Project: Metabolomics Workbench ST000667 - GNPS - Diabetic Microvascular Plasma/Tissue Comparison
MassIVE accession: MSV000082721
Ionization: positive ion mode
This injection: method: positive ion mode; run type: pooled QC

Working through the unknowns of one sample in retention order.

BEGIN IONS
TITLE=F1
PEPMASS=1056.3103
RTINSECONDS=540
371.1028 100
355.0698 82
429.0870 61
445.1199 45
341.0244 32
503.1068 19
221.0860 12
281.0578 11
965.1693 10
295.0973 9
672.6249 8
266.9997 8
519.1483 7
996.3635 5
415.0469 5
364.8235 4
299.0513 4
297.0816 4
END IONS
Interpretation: Reads as siloxane background ion. (p = 0.95)

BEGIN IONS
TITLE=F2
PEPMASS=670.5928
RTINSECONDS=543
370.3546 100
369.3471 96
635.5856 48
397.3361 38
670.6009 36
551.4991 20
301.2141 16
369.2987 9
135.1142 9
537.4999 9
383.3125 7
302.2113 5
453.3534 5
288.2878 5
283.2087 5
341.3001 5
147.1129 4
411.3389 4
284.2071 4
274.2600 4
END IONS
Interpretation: Best ion formula, uncertain: C40H80NO6+. This scan alone may not settle the call.

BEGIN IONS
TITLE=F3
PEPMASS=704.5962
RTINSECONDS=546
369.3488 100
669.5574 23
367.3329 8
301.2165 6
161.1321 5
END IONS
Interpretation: Losses from the precursor: H2O + NH3 to 669.5574. Fragments with one fitting formula: 161.1321 C12H17+.

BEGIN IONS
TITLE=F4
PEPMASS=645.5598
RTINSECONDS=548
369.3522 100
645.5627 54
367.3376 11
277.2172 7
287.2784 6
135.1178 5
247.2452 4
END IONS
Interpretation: A weak lead: CE 18:4, C45H72O2, [M+H]+. (p = 0.60).
Annotated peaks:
645.5627 C45H73O2+ precursor
369.3522 C27H45+
367.3376 C27H43+
277.2172 C18H29O2+
135.1178 C10H15+

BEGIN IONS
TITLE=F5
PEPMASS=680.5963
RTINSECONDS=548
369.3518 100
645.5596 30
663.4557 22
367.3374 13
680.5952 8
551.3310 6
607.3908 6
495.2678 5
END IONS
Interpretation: C45H78NO3+; most likely C45H74O3 as [M+NH4]+. No structure assigned. Class: Steroids and steroid derivatives. (p = 0.99).
Annotated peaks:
680.5952 C45H78NO3+ precursor
645.5596 C45H73O2+ loss of H2O + NH3
369.3518 C27H45+
367.3374 C27H43+

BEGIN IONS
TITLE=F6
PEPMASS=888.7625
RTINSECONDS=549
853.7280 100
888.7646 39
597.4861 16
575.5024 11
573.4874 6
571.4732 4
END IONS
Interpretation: C55H102NO7+; most likely C55H98O7 as [M+NH4]+. No structure assigned. Class: Glycerolipids. (p = 0.99).
Annotated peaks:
888.7646 C55H102NO7+ precursor
853.7280 C55H97O6+ loss of H2O + NH3
575.5024 C37H67O4+
573.4874 C37H65O4+
571.4732 C37H63O4+

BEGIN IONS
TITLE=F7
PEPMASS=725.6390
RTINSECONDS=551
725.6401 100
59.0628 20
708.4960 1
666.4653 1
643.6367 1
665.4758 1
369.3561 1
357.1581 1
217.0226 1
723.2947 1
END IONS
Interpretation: Composition C43H85N2O6+; not identified further. Another ion of the same compound would help confirm this.

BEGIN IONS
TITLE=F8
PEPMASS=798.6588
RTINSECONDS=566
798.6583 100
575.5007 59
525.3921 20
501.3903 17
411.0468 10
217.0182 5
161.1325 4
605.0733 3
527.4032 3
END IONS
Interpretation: Best ion formula, uncertain: C48H89NNaO6+. Another ion of the same compound would help confirm this. (p = 0.67).
Annotated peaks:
798.6583 C48H89NNaO6+ precursor
525.3921 C32H54NaO4+
501.3903 C30H54NaO4+
161.1325 C12H17+

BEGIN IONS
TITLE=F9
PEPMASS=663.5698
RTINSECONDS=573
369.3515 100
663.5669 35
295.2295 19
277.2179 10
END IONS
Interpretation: C45H75O3+; most likely C45H74O3 as [M+H]+. No structure assigned. Class: Steroids and steroid derivatives. (p = 1.00).
Candidates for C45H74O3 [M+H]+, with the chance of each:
CCCCCc1oc(CCCCCCC(=O)OC2CCC3(C)C(=CCC4C3CCC3(C)C(C(C)CCCC(C)C)CCC43)C2)c(C)c1C, p=0.14
other, p=0.86
Annotated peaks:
663.5669 C45H75O3+ precursor
369.3515 C27H45+
277.2179 C18H29O2+

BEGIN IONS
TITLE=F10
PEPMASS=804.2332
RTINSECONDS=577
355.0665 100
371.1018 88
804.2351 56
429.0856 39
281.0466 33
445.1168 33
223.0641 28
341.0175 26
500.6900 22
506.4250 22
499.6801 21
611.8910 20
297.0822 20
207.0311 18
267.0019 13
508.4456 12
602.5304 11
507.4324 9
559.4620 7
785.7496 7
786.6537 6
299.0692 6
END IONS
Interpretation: Reads as siloxane background ion. (p = 0.95)

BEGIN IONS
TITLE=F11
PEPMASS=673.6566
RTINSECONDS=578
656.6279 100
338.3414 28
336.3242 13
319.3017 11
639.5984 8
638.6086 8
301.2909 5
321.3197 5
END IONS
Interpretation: Losses from the precursor: NH3 to 656.6279. Ranked ion formulas (unconfirmed): C39H85N4O4+, score 0.09.

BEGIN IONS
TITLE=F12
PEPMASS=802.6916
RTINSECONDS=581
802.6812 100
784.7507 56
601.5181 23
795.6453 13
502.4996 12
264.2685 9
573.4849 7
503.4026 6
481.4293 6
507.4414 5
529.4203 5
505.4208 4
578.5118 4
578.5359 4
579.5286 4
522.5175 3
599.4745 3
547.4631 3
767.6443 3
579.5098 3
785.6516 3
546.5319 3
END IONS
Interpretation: Best ion formula, uncertain: C50H92NO6+.

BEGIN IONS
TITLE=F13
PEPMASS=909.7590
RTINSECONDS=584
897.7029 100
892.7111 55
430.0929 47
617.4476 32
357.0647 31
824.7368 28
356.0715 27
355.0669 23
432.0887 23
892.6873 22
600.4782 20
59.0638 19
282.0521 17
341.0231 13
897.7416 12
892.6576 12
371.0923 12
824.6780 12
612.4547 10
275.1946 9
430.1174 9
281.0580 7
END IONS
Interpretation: Best ion formula, uncertain: C57H101N2O6+. Another ion of the same compound would help confirm this.

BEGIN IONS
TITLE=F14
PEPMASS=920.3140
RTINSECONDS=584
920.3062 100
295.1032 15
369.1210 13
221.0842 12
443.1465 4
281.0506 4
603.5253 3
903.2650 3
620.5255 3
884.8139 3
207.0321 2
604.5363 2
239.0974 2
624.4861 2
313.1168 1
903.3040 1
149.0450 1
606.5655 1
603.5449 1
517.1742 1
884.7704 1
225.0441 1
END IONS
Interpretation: Reads as siloxane background ion. (p = 0.95)

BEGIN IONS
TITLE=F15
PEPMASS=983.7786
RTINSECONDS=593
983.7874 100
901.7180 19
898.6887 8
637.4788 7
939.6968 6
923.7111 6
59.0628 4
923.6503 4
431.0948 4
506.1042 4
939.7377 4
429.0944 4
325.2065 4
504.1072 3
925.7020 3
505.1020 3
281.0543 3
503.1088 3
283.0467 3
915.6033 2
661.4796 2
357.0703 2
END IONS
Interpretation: Best ion formula, uncertain: C63H103N2O6+. Another ion of the same compound would help confirm this.

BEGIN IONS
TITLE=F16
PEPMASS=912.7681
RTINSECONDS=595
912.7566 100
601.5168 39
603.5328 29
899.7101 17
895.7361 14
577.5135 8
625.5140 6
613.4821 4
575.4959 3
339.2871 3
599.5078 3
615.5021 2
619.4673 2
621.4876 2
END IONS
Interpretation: Best ion formula, uncertain: C57H102NO7+.
Annotated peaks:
912.7566 C57H102NO7+ precursor
895.7361 C57H99O7+ loss of NH3
615.5021 C39H67O5+
613.4821 C39H65O5+
603.5328 C39H71O4+
601.5168 C39H69O4+
599.5078 C39H67O4+

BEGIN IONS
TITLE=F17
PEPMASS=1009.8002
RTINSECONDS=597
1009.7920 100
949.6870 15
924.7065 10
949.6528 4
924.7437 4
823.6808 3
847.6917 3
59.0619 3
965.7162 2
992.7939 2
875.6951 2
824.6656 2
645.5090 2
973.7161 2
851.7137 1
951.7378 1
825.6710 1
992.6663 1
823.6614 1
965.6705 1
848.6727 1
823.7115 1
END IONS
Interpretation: Best ion formula, uncertain: C65H105N2O6+. Another ion of the same compound would help confirm this. (p = 0.62).
Annotated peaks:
1009.7920 C65H105N2O6+ precursor
992.7939 C65H104N2O5+•
924.7437 C61H98NO5+ loss of C4H7NO
924.7065 C60H94NO6+ loss of C5H11N
875.6951 C60H91O4+ loss of C5H14N2O2
851.7137 C55H95O6+ loss of C10H10N2
848.6727 C54H90NO6+ loss of C11H15N
823.7115 C56H91N2O2+ loss of C9H14O4
823.6808 C53H91O6+ loss of C12H14N2
645.5090 C40H69O6+

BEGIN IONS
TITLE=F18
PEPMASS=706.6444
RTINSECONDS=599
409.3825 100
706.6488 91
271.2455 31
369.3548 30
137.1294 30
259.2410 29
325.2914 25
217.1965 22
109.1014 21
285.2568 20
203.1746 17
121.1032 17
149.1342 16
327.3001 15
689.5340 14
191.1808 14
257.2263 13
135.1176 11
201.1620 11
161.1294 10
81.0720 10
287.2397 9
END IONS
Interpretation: Fragments with one fitting formula: 135.1176 C10H15+, 109.1014 C8H13+.

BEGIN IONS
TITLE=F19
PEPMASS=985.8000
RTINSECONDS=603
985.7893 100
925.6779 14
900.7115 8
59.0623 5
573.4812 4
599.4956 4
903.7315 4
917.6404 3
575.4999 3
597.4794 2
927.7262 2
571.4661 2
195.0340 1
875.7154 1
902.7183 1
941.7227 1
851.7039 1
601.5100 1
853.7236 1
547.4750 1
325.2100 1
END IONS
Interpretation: Best ion formula, uncertain: C63H105N2O6+. Another ion of the same compound would help confirm this. (p = 0.75).
Annotated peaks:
985.7893 C63H105N2O6+ precursor
927.7262 C60H97NO6+•
903.7315 C61H95N2O3+ loss of C2H10O3
900.7115 C58H94NO6+ loss of C5H11N
875.7154 C57H95O6+ loss of C6H10N2
601.5100 C41H65N2O+
599.4956 C41H63N2O+
597.4794 C41H61N2O+
575.4999 C32H67N2O6+

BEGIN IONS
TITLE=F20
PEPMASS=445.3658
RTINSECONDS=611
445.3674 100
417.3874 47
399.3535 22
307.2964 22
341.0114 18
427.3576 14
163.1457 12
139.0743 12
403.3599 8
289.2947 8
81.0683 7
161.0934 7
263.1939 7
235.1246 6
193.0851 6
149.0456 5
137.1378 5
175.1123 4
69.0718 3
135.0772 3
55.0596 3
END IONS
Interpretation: Best ion formula, uncertain: C29H49O3+. This scan alone may not settle the call.

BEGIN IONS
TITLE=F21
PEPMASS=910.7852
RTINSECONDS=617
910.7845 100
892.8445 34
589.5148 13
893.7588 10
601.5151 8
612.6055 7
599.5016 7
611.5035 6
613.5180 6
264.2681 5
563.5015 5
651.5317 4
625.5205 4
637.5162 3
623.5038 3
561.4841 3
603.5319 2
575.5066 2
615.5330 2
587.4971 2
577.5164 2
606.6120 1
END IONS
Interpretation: Composition C58H104NO6+; not identified further.

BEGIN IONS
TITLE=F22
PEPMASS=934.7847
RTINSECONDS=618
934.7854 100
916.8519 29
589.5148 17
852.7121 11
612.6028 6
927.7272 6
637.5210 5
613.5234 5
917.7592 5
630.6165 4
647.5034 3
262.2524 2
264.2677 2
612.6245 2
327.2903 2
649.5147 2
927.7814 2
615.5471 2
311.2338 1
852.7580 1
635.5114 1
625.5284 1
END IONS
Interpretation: Composition C60H104NO6+; not identified further.
